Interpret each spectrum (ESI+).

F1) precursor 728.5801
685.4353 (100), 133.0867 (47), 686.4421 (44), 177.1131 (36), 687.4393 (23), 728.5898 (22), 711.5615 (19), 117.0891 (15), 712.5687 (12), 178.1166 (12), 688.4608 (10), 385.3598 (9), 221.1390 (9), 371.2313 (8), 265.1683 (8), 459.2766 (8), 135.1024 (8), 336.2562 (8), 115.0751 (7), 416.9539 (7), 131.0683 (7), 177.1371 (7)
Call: Tentative composition C38H82NO11+. Some main peaks are unassigned, so the spectrum may be mixed. Retention time: 10.2 min.

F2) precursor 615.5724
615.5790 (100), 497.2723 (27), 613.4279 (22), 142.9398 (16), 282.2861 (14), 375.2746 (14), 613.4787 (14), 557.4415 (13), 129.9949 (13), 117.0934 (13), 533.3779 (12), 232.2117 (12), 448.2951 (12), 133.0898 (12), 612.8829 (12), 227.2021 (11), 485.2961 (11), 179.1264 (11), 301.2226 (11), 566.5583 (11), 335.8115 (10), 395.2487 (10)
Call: Tentative composition C38H76N2NaO2+. This ion alone may not settle the call. Some main peaks are unassigned, so the spectrum may be mixed. Retention time: 10.2 min.

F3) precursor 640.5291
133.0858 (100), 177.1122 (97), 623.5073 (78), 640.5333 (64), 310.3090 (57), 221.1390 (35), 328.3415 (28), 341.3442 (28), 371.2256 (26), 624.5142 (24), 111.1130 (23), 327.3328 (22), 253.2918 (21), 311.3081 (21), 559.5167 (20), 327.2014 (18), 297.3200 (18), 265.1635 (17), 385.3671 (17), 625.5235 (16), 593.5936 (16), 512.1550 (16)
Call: Tentative composition C34H74NO9+. This scan alone may not settle the call. Confidence 0.72. Retention time: 10.2 min.
Assigned peaks: 640.5333: C34H74NO9+ precursor; 623.5073: C34H71O9+ (loss of NH3); 371.2256: C16H35O9+; 341.3442: C22H45O2+; 327.2014: C14H31O8+; 310.3090: C20H40NO+; 265.1635: C12H25O6+; 253.2918: C18H37+

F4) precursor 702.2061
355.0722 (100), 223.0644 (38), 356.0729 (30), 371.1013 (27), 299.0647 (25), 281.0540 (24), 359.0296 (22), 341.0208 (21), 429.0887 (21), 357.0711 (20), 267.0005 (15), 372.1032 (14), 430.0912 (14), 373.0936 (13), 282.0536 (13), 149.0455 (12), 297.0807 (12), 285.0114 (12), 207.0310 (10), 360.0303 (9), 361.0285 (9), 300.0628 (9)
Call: Ranked ion formulas (unconfirmed): C33H36NO16+ (score 0.10, explains 100%). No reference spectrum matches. Retention time: 10.2 min.

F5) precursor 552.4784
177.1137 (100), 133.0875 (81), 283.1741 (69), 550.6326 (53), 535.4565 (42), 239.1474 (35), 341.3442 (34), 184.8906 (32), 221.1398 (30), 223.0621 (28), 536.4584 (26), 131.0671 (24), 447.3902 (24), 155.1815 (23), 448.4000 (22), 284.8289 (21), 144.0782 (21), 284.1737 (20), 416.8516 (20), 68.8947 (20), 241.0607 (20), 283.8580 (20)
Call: Tentative composition C30H66NO7+. Retention time: 10.2 min.

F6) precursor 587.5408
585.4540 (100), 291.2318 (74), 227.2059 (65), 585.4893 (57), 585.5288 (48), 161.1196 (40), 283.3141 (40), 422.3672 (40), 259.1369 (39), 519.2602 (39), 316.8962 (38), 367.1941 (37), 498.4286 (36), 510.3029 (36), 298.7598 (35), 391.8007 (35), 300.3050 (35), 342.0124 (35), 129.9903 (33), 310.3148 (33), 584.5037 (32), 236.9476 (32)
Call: The ion is C36H72N2NaO2+. This ion alone may not settle the call. Retention time: 10.4 min.

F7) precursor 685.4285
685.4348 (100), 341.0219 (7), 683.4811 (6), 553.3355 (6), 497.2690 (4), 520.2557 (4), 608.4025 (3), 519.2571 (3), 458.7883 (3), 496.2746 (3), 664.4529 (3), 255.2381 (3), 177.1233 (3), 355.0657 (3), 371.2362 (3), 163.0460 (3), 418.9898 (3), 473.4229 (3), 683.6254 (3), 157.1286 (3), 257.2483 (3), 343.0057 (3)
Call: Tentative composition C42H63NaO4P+. This ion alone may not settle the call. Retention time: 10.4 min.

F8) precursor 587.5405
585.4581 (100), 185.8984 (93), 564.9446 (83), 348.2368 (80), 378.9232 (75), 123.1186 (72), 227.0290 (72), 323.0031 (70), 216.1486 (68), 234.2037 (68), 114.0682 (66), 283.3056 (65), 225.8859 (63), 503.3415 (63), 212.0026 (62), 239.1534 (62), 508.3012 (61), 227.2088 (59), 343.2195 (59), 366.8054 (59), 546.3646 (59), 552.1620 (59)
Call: The ion is C36H72N2NaO2+. This ion alone may not settle the call. Some main peaks are unassigned, so the spectrum may be mixed. Retention time: 10.4 min.

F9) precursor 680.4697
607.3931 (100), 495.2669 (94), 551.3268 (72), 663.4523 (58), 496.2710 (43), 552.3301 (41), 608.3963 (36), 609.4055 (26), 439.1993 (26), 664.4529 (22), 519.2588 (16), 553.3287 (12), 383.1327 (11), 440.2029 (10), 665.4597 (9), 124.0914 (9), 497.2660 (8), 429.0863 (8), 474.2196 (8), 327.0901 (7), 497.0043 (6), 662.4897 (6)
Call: Tentative composition C42H67NO4P+. Confidence 0.63. Retention time: 10.4 min.
Assigned peaks: 663.4523: C42H64O4P+ (loss of NH3); 609.4055: C38H58O4P+ (loss of C4H9N); 607.3931: C38H56O4P+ (loss of C4H11N); 552.3301: C33H47NO4P+ (loss of C9H20); 551.3268: C34H48O4P+ (loss of C8H19N); 495.2669: C30H40O4P+ (loss of C12H27N); 439.1993: C26H32O4P+

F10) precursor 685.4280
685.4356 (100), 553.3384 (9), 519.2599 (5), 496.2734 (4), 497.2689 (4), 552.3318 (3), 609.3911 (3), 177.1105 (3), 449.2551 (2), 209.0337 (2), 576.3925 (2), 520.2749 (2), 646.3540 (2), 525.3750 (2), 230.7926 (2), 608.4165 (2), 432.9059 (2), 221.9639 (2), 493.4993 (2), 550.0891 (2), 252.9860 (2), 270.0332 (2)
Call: Tentative composition C42H63NaO4P+. This ion alone may not settle the call. Retention time: 10.4 min.

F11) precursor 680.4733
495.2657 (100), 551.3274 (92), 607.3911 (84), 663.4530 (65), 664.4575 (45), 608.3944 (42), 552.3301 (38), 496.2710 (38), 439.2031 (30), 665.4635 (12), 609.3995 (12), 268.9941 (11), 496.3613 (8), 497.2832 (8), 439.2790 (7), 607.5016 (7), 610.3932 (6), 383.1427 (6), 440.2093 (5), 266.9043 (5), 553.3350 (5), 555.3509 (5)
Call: Tentative composition C42H67NO4P+. Confidence 0.63. Retention time: 10.4 min.
Assigned peaks: 663.4530: C42H64O4P+ (loss of NH3); 607.3911: C38H56O4P+ (loss of C4H11N); 551.3274: C34H48O4P+ (loss of C8H19N); 497.2832: C30H42O4P+ (loss of C12H25N); 495.2657: C30H40O4P+ (loss of C12H27N); 439.2031: C26H32O4P+; 383.1427: C22H24O4P+

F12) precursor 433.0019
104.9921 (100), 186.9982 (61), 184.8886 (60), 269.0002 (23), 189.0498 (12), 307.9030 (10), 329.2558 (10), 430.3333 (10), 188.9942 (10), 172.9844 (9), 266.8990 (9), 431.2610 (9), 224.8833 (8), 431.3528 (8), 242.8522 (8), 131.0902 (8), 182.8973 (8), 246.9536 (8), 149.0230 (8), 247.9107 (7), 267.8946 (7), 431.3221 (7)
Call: Likely salt cluster ion: C10H15O10Na6+. This scan alone may not settle the call. Confidence 0.82. Retention time: 10.5 min.

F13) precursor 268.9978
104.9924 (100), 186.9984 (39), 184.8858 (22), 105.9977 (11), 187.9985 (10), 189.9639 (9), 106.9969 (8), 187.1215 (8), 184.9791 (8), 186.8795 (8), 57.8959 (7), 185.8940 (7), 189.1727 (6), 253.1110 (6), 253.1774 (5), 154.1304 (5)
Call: Likely salt cluster ion: C6H9O6Na4+. Confidence 0.97. Retention time: 10.5 min.

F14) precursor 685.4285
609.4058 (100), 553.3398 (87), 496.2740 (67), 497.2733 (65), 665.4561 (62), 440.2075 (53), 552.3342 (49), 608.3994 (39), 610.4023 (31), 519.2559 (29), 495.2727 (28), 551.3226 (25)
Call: [M+Na]+ of C42H63O4P, probably Tris(2,4-di-tert-butylphenyl)phosphate, CC(C)(C)c1ccc(OP(=O)(Oc2ccc(C(C)(C)C)cc2C(C)(C)C)Oc2ccc(C(C)(C)C)cc2C(C)(C)C)c(C(C)(C)C)c1. This ion alone may not settle the call. Confidence 0.70. Retention time: 10.5 min.
Assigned peaks: 497.2733: C28H43NaO4P+ (loss of C14H20)

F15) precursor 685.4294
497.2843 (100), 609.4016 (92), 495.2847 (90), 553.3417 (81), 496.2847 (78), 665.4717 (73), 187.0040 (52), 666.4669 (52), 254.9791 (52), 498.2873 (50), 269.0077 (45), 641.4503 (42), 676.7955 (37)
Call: Tentatively Tris(2,4-di-tert-butylphenyl)phosphate, CC(C)(C)c1ccc(OP(=O)(Oc2ccc(C(C)(C)C)cc2C(C)(C)C)Oc2ccc(C(C)(C)C)cc2C(C)(C)C)c(C(C)(C)C)c1 (C42H63O4P, [M+Na]+). This ion alone may not settle the call. Confidence 0.66. Retention time: 10.5 min.

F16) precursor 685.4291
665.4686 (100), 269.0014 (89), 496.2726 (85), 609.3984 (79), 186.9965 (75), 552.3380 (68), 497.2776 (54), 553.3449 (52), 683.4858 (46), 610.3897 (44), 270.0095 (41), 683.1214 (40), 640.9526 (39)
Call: Ion C42H63NaO4P+, likely [M+Na]+ of C42H63O4P; structure open. This ion alone may not settle the call. Confidence 0.74. Retention time: 10.6 min.

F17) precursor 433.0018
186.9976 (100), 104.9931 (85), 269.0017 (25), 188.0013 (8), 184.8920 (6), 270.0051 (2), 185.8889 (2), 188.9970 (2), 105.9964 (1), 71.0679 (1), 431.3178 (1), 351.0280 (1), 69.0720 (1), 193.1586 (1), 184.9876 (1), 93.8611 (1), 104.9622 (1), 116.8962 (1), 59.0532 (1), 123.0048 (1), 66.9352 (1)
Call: Likely salt cluster ion: C10H15O10Na6+. Confidence 0.68. Retention time: 10.6 min.

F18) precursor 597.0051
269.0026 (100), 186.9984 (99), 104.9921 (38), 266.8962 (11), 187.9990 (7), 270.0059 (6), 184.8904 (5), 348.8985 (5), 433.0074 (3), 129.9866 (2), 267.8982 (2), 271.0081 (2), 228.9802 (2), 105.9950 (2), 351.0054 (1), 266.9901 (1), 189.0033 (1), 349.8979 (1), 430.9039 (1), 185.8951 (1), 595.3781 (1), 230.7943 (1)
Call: Likely salt cluster ion: C14H21O14Na8+. Confidence 0.85. Retention time: 10.6 min.

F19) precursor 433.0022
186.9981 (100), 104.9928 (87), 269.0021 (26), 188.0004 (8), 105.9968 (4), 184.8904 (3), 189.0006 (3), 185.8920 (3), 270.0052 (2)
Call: Likely salt cluster ion: C10H15O10Na6+. Confidence 0.68. Retention time: 10.6 min.

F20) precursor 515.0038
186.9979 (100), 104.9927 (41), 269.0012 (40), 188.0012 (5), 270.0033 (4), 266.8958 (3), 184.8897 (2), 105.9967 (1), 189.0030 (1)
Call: Ranked ion formulas (unconfirmed): C18H15N2O12S2+ (score 0.20, explains 96%). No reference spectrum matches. Retention time: 10.6 min.

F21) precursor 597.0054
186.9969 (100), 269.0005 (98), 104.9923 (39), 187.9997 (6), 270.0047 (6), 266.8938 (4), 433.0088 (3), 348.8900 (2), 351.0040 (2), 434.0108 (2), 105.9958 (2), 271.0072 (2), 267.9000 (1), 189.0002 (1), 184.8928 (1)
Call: Likely salt cluster ion: C14H21O14Na8+. This scan alone may not settle the call. Confidence 0.84. Retention time: 10.6 min.

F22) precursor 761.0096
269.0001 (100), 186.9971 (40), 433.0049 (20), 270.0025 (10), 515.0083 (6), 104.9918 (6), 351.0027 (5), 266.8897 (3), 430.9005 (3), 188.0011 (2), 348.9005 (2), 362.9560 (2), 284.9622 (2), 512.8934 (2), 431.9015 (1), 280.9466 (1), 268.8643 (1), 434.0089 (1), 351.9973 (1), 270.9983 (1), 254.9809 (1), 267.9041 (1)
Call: Likely salt cluster ion: C18H27O18Na10+. Confidence 0.63. Retention time: 10.6 min.

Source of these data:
Instrument: impact
Preparation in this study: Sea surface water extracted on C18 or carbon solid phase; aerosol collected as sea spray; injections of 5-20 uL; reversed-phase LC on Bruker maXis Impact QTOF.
This injection: extract: carbon solid-phase filter; method: injection 20 uL; material: sea surface water
Title: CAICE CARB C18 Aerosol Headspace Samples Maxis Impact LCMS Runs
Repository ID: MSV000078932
